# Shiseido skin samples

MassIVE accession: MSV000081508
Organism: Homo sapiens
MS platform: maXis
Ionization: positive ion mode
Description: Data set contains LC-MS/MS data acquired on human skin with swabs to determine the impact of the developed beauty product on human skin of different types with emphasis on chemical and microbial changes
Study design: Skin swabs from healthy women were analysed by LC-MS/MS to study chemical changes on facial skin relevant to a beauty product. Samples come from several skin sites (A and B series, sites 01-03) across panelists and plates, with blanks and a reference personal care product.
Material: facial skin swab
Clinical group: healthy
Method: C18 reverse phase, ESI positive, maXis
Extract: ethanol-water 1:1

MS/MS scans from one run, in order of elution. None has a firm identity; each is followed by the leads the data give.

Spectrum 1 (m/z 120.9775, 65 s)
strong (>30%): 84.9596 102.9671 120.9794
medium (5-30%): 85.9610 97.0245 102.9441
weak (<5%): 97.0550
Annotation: Likely inorganic or metal-containing ion.

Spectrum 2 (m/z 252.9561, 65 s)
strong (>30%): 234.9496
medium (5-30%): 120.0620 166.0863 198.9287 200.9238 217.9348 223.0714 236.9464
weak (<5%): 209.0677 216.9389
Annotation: Likely inorganic or metal-containing ion.

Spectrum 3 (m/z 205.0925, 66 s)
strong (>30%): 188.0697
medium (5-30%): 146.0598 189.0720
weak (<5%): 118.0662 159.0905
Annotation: Ranked ion formulas (unconfirmed): C9H14N2NaO2+, score 0.09. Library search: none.

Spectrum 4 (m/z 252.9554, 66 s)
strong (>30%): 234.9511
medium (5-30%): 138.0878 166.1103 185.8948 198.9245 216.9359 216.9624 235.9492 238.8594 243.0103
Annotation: Likely inorganic or metal-containing ion.

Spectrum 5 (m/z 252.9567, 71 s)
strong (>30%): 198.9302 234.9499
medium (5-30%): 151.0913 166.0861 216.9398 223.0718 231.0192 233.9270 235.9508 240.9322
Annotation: Likely inorganic or metal-containing ion.

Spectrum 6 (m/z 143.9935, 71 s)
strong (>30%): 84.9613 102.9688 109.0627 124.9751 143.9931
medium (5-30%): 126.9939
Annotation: Likely inorganic or metal-containing ion. A better scan would help confirm this.

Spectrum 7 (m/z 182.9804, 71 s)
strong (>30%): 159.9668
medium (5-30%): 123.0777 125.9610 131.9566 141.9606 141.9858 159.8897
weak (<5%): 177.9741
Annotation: Likely inorganic or metal-containing ion. A better scan would help confirm this.

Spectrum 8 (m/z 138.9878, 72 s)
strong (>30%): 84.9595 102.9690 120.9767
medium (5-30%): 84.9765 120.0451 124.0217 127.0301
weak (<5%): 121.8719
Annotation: Likely inorganic or metal-containing ion. A better scan would help confirm this.

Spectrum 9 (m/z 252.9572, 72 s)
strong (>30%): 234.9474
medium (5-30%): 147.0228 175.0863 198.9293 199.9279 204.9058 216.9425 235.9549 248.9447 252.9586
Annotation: Likely inorganic or metal-containing ion.

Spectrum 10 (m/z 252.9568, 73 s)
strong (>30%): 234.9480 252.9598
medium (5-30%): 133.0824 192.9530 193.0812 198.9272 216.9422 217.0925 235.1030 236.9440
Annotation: Likely inorganic or metal-containing ion.

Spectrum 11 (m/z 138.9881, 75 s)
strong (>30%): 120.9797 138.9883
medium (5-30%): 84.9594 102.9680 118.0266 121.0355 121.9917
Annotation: Likely inorganic or metal-containing ion. A better scan would help confirm this.

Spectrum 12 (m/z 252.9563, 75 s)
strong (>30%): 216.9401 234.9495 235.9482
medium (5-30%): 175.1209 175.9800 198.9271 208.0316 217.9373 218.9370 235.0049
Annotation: Likely inorganic or metal-containing ion.

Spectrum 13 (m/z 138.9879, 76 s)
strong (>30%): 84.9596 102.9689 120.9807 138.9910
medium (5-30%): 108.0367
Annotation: Likely inorganic or metal-containing ion. A better scan would help confirm this.

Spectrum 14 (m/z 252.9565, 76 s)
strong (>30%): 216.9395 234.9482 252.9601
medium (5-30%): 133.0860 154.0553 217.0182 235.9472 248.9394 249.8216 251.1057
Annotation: Likely inorganic or metal-containing ion. A better scan would help confirm this.

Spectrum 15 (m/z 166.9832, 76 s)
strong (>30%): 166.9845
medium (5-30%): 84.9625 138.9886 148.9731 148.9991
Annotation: Likely inorganic or metal-containing ion. A better scan would help confirm this.

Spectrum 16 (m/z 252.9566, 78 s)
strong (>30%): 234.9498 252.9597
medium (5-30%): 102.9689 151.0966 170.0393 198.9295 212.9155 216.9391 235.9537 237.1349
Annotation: Likely inorganic or metal-containing ion.

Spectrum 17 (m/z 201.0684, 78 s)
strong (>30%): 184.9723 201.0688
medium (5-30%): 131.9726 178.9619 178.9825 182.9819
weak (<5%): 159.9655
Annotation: Best ion formula, uncertain: C11H14KO+. Another ion of the same compound would help confirm this.

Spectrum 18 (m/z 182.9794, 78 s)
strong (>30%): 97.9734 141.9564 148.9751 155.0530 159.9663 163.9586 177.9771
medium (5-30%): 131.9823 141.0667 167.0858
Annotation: Likely inorganic or metal-containing ion. A better scan would help confirm this.

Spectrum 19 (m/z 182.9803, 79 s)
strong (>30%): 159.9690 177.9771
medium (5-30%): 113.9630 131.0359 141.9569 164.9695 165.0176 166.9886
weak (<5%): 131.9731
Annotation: Likely inorganic or metal-containing ion.

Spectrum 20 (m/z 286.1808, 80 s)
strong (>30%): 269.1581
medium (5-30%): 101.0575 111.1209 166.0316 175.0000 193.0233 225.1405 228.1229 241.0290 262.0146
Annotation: Best ion formula, uncertain: C18H24NO2+. A better scan would help confirm this. Much of the strong signal is not assigned to this ion.

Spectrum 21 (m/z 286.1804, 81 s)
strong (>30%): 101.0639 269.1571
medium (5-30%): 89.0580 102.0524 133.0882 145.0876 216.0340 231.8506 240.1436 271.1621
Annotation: Best ion formula, uncertain: C18H24NO2+. A better scan would help confirm this.

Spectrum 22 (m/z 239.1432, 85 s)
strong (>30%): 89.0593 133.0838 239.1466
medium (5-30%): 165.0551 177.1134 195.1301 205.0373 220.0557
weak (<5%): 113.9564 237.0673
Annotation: Small ions: 89.0593 C4H9O2+. Often a marker: 89.0593 (polyethylene glycol unit); isomers are possible. No confident formula. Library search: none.

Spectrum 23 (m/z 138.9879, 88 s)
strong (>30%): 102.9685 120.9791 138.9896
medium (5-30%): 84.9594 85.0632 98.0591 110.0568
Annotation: Likely inorganic or metal-containing ion. A better scan would help confirm this.

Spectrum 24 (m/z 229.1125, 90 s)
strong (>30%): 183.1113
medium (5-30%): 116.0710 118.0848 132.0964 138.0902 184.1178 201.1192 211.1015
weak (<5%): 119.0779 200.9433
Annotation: Small ions: 118.0848 C5H12NO2+. No confident formula. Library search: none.

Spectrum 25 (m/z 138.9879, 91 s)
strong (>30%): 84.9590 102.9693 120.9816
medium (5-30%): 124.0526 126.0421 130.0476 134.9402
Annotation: Likely inorganic or metal-containing ion. A better scan would help confirm this.

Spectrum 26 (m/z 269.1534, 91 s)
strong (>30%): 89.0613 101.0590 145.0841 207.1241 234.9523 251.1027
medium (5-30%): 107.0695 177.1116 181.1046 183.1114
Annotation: Small ions: 107.0695 C4H11O3+, 89.0613 C4H9O2+. Often a marker: 89.0613 (polyethylene glycol unit); isomers are possible. No confident formula. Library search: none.

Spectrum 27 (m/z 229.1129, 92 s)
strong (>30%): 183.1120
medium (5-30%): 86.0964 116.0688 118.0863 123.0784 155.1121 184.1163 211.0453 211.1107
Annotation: Neutral losses: C2H2O3 to 155.1121. Small ions: 86.0964 C5H12N+. No confident formula. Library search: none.

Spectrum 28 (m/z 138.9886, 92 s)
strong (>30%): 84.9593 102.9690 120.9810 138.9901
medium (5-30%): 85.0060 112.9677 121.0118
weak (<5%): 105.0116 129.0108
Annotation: Likely inorganic or metal-containing ion. A better scan would help confirm this.

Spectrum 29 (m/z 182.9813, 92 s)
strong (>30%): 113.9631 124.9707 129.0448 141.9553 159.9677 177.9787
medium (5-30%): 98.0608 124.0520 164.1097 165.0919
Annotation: Likely inorganic or metal-containing ion. A better scan would help confirm this.

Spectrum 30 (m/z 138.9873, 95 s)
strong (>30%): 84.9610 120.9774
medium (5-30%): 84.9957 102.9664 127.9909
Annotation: Likely inorganic or metal-containing ion. A better scan would help confirm this.
